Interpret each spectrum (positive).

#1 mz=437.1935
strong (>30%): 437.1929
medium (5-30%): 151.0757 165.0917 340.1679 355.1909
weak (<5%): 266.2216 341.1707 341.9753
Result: Best ion formula, uncertain: C24H30NaO6+. Confidence 0.70. Retention 618 s.
Peak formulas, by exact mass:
151.0757 = C9H11O2+
165.0917 = C10H13O2+
340.1679 = C21H24O4+•
341.1707 = C19H26NaO4+ (loss of C5H4O2)
355.1909 = C22H27O4+ (loss of C2H3NaO2)
437.1929 = C24H30NaO6+ precursor

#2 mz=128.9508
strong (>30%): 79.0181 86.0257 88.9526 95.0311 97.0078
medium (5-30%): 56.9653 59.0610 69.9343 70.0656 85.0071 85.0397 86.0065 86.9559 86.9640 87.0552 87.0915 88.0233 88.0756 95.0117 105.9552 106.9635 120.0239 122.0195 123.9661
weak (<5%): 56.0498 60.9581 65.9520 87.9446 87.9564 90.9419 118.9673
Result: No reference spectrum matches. No confident formula. Retention 627 s.

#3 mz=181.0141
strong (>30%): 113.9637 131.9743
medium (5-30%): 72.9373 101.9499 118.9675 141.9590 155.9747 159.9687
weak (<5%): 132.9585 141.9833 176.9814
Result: Reads as inorganic or metal-containing ion. Confidence 0.80. Retention 641 s.

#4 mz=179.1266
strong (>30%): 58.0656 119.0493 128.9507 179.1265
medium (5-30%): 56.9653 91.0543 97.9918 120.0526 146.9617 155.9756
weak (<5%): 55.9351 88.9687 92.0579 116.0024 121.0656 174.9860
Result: [M]+ of C11H16NO; best candidate, uncertain: trimethyl(phenacyl)azanium, C[N+](C)(C)CC(=O)c1ccccc1. The selected precursor is its M+1 isotope peak. Confidence 0.67. Retention 642 s.

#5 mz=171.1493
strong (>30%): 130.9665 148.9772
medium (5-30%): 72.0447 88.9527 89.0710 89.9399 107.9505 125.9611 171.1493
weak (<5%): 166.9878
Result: Best ion formula, uncertain: C9H19N2O+. Some main peaks are unassigned, so the spectrum may be mixed. Retention 648 s.

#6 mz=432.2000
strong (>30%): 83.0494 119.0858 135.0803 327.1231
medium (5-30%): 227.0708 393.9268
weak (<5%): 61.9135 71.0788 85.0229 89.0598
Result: [M+NH4]+ of C23H26O7; best candidate, uncertain: CC(C)=CC(=O)OC1C(OC(=O)C(C)C)c2c(ccc3ccc(=O)oc23)OC1(C)C. Class: Coumarins and derivatives. Confidence 0.51. Retention 650 s.
Possible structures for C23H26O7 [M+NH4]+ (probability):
CC(C)=CC(=O)OC1C(OC(=O)C(C)C)c2c(ccc3ccc(=O)oc23)OC1(C)C: 0.51
CC(C)=CC(=O)OC1c2c(ccc3ccc(=O)oc23)OC(C)(C)C1OC(=O)C(C)C: 0.04
something else: 0.45
Peak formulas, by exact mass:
83.0494 = C5H7O+
89.0598 = C4H9O2+
119.0858 = C9H11+
135.0803 = C9H11O+
227.0708 = C14H11O3+
327.1231 = C19H19O5+

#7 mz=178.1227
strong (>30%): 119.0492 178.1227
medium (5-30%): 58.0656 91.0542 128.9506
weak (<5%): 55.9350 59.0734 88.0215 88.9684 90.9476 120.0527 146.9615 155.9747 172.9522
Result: [M]+ of C11H16NO, probably trimethyl(phenacyl)azanium, C[N+](C)(C)CC(=O)c1ccccc1. A better scan would help confirm this. Confidence 0.72. Retention 652 s.
Possible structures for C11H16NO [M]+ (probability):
trimethyl(phenacyl)azanium, C[N+](C)(C)CC(=O)c1ccccc1: 0.72
something else: 0.28
Peak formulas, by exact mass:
58.0656 = C3H8N+ dimethyliminium
91.0542 = C7H7+ (loss of C4H9NO)
119.0492 = C8H7O+ (*CC(=O)c1ccccc1)
178.1227 = C11H16NO+ precursor

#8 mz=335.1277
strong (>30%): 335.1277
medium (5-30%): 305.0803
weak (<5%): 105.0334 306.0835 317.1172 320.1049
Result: Likely Isopongaflavone, COc1cc2c(c3oc(-c4ccccc4)cc(=O)c13)C=CC(C)(C)O2 or a close isomer (C21H18O4, [M+H]+). Confidence 0.72. Retention 652 s.
Peak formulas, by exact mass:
105.0334 = C7H5O+
305.0803 = C19H13O4+ (loss of C2H6)
317.1172 = C21H17O3+ (loss of H2O)
335.1277 = C21H19O4+ precursor

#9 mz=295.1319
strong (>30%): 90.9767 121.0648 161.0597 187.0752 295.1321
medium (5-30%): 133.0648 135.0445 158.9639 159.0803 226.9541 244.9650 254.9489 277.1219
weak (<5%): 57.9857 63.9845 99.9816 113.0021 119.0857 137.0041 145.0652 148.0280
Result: [M+H]+ of C19H18O3, probably 1,5-bis(4-methoxyphenyl)penta-1,4-dien-3-one, COc1ccc(C=CC(=O)C=Cc2ccc(OC)cc2)cc1. Class: Cinnamic acids and derivatives. Confidence 0.89. Retention 654 s.
Possible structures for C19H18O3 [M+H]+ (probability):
1,5-bis(4-methoxyphenyl)penta-1,4-dien-3-one, COc1ccc(C=CC(=O)C=Cc2ccc(OC)cc2)cc1: 0.89
something else: 0.11
Peak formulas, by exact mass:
119.0857 = C9H11+
121.0648 = C8H9O+
133.0648 = C9H9O+ (*C=Cc1ccc(OC)cc1)
135.0445 = C8H7O2+
145.0652 = C10H9O+
159.0803 = C11H11O+
161.0597 = C10H9O2+ (*C(=O)C=Cc1ccc(OC)cc1)
187.0752 = C12H11O2+ (*C=CC(=O)C=Cc1ccc(OC)cc1)
277.1219 = C19H17O2+ (loss of H2O)
295.1321 = C19H19O3+ precursor

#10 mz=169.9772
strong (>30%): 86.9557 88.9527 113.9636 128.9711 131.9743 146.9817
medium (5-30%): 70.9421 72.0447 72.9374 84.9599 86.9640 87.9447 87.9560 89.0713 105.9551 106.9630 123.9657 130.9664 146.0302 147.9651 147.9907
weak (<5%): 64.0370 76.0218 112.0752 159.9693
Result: Reads as inorganic or metal-containing ion. Confidence 0.80. Retention 657 s.

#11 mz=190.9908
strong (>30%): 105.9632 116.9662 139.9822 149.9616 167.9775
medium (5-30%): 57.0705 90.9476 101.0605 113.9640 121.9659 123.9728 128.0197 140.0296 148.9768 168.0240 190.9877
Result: Reads as inorganic or metal-containing ion. Confidence 0.80. Retention 663 s.

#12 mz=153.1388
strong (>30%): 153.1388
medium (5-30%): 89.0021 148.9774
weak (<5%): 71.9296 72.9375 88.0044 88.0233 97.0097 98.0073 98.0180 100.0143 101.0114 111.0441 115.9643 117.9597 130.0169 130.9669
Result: Best ion formula, uncertain: C9H17N2+. This ion alone may not settle the call. Retention 672 s.

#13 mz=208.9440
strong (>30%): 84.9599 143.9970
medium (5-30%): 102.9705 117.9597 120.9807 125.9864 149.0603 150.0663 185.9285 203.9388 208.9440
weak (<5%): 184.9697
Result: Reads as inorganic or metal-containing ion. Confidence 0.80. Retention 689 s.

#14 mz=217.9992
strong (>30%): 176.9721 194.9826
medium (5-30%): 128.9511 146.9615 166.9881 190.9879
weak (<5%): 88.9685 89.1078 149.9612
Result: Reads as inorganic or metal-containing ion. Confidence 0.80. Retention 693 s.

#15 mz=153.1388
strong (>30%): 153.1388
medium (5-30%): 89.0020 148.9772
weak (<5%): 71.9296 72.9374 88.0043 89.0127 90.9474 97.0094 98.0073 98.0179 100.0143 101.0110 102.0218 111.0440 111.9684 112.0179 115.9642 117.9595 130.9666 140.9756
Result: Best ion formula, uncertain: C9H17N2+. This ion alone may not settle the call. Retention 703 s.

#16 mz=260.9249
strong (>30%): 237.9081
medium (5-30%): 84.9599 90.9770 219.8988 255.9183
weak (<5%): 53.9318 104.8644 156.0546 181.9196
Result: Reads as inorganic or metal-containing ion. Confidence 0.80. Retention 706 s.

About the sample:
Instrument: Q-Exactive plus
Study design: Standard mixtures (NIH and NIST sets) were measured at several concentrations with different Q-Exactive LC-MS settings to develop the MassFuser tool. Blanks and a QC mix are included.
Material: NIH standard mixture
Run type: standard
Dose: concentration level 4
Method: MS1 resolution 17K, TOP4
Study: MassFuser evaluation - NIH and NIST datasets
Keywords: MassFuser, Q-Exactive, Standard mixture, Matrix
